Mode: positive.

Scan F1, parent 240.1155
55.055 [28] C4H7+ loss of C9H12ClNO; 57.071 [38] C4H9+ loss of C9H10ClNO; 58.066 [23] C3H8N+ loss of C10H11ClO; 59.050 [58] C3H7O+ loss of C10H12ClN; 67.055 [19] C5H7+ loss of C8H12ClNO; 69.071 [24] C5H9+ loss of C8H10ClNO; 81.070 [24] C6H9+ loss of C7H10ClNO; 89.962 [13]; 95.050 [13] C6H7O+ loss of C7H12ClN; 95.086 [39] C7H11+ loss of C6H8ClNO; 96.089 [15]; 99.045 [16]; 105.034 [100] C7H5O+ loss of C6H14ClN; 106.037 [76]; 109.101 [18] C8H13+ loss of C5H6ClNO; 114.092 [22] C6H12NO+ loss of C7H7Cl; 127.012 [14]; 134.163 [18]; 163.075 [26]; 164.079 [87]; 222.120 [17]; 222.150 [26]
What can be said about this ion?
Best ion formula, uncertain: C13H19ClNO+. Estimated probability 0.65. Observed at 491 s.
Ranked candidates for C13H18ClNO [M+H]+: N-(6-chlorohexyl)benzamide, O=C(NCCCCCCCl)c1ccccc1, p=0.32; other, p=0.68

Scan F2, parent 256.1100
51.934 [23]; 55.055 [44] C4H7+; 57.071 [100] C4H9+ loss of C9H10ClNO2; 60.045 [63] C2H6NO+ loss of C11H13ClO; 67.055 [35] C5H7+ loss of C8H12ClNO2; 68.978 [20]; 69.070 [45] C5H9+ loss of C8H10ClNO2; 70.074 [34]; 70.104 [90]; 71.086 [43] C5H11+ loss of C8H8ClNO2; 74.061 [62] C3H8NO+ loss of C10H11ClO; 81.071 [43] C6H9+ loss of C7H10ClNO2; 83.086 [21] C6H11+ loss of C7H8ClNO2; 85.102 [37] C6H13+ loss of C7H6ClNO2; 88.007 [24]; 88.076 [27] C4H10NO+ loss of C9H9ClO; 95.086 [43] C7H11+ loss of C6H8ClNO2; 109.102 [26] C8H13+ loss of C5H6ClNO2; 140.116 [25]; 192.959 [27]; 220.104 [25]; 238.185 [29]
What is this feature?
Best ion formula, uncertain: C13H19ClNO2+. Estimated probability 0.56. Observed at 491 s.

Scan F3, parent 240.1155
57.071 [65] C4H9+ loss of C9H10ClNO; 58.066 [34] C3H8N+ loss of C10H11ClO; 59.050 [68] C3H7O+ loss of C10H12ClN; 60.053 [23]; 67.055 [38] C5H7+ loss of C8H12ClNO; 69.071 [38] C5H9+ loss of C8H10ClNO; 71.086 [23] C5H11+ loss of C8H8ClNO; 79.055 [18] C6H7+ loss of C7H12ClNO; 95.050 [44] C6H7O+ loss of C7H12ClN; 95.086 [33] C7H11+ loss of C6H8ClNO; 105.034 [92] C7H5O+ loss of C6H14ClN; 106.037 [100]; 109.102 [41] C8H13+ loss of C5H6ClNO; 114.092 [38] C6H12NO+ loss of C7H7Cl; 123.044 [19]; 140.047 [30]; 141.055 [22]; 163.075 [34]; 164.079 [94]; 169.053 [18]; 198.220 [19]; 222.151 [21]
What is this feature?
Best ion formula, uncertain: C13H19ClNO+. This scan alone may not settle the call. Estimated probability 0.72. Observed at 491 s.

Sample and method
Source given for the study: chemicals
Mass spectrometer: Q Exactive Plus
Preparation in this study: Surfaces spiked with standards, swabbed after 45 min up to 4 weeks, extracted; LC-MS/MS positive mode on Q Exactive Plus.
Run details: material: phenylacetyl L-glutamine; time: 10080 min; setting: Bench surface; dose: 1 uM
Project: Swabbing Project Massive Documents data
Keywords: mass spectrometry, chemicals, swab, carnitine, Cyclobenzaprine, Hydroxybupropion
